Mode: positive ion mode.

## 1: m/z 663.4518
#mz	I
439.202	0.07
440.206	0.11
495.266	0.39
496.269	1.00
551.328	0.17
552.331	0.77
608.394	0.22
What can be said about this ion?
Composition C42H64O4P+; not identified further. Eluted at 21.5 min.

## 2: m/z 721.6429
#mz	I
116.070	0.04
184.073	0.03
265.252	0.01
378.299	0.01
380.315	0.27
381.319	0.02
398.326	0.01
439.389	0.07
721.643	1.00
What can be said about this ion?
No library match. Tentative formulas, best first: C44H85N2O5+ (score 0.56, explains 92%). Assuming C44H85N2O5+: peaks explained: 439.389 C26H51N2O3+, 398.326 C23H44NO4+, 380.315 C23H42NO3+, 265.252 C18H33O+, 116.070 C5H10NO2+. Eluted at 21.3 min.

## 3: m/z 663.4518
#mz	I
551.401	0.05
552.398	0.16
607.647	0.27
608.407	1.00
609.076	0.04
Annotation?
Composition C42H64O4P+; not identified further. This scan alone may not settle the call. Some main peaks are unassigned, so the spectrum may be mixed. Eluted at 21.5 min.

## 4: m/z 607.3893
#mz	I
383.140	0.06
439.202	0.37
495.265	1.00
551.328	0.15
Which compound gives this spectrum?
Ion C38H56O4P+, likely [M+H]+ of C38H55O4P; structure open. (p = 0.88). Eluted at 21.5 min.
Peak formulas, by exact mass: 383.140 = C22H24O4P+; 439.202 = C26H32O4P+ (C12H24 lost); 495.265 = C30H40O4P+ (C8H16 lost); 551.328 = C34H48O4P+ (C4H8 lost)
Candidates for C38H55O4P [M+H]+, with the chance of each: CC(C)(C)c1ccc(OP(=O)(Oc2ccc(C(C)(C)C)cc2C(C)(C)C)Oc2ccc(C(C)(C)C)cc2C(C)(C)C)cc1 (in silico) (0.16); (2-tert-butylphenyl) bis(2,4-ditert-butylphenyl) phosphate, CC(C)(C)c1ccc(OP(=O)(Oc2ccccc2C(C)(C)C)Oc2ccc(C(C)(C)C)cc2C(C)(C)C)c(C(C)(C)C)c1 (0.04); none of these (0.80)

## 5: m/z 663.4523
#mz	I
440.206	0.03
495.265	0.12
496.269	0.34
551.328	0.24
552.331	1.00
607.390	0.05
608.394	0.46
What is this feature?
Ion C42H64O4P+, likely [M+H]+ of C42H63O4P; structure open. Eluted at 21.3 min.

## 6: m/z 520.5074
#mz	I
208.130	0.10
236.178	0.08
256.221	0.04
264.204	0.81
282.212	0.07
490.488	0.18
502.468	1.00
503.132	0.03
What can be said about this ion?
Composition C34H66NO2+; not identified further. This scan alone may not settle the call. Some main peaks are unassigned, so the spectrum may be mixed. Eluted at 21.4 min.

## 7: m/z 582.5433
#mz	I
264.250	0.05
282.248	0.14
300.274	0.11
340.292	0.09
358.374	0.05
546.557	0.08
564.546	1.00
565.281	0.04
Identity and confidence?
Composition C36H72NO4+; not identified further. This scan alone may not settle the call. Some main peaks are unassigned, so the spectrum may be mixed. Eluted at 21.4 min.

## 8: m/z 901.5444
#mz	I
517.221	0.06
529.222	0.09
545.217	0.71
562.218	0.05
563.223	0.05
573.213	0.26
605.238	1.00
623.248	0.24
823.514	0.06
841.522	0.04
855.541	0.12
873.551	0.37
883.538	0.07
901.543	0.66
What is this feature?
Ion formula probably C55H73N4O7+. (p = 0.64). Eluted at 21.4 min.
Peak formulas, by exact mass: 545.217 = C33H29N4O4+; 573.213 = C34H29N4O5+; 605.238 = C35H33N4O6+; 623.248 = C35H35N4O7+; 823.514 = C53H67N4O4+ (C2H6O3 lost); 841.522 = C53H69N4O5+ (C2H4O2 lost); 855.541 = C54H71N4O5+ (CH2O2 lost); 873.551 = C54H73N4O6+ (CO lost); 883.538 = C55H71N4O6+ (H2O lost); 901.543 = precursor
Candidates for C55H72N4O7 [M+H]+, with the chance of each: C=Cc1c(C)c2cc3nc(c4c5[nH]c(cc6nc(cc1[nH]2)C(C=O)=C6CC)c(C)c5C(=O)C4(O)C(=O)OC)C(CCC(=O)OCC=C(C)CCCC(C)CCCC(C)CCCC(C)C)C3C (0.43); none of these (0.57)

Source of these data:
Source given for the study: soil microbial community
MS platform: LTQ Orbitrap Velos Pro
Sample: treatment: rewetting with water to 19% gravimetric water; method: LC-MS/MS positive mode, reversed-phase lipidomics; material: arid grassland soil; time: 30 min after wet-up
Project: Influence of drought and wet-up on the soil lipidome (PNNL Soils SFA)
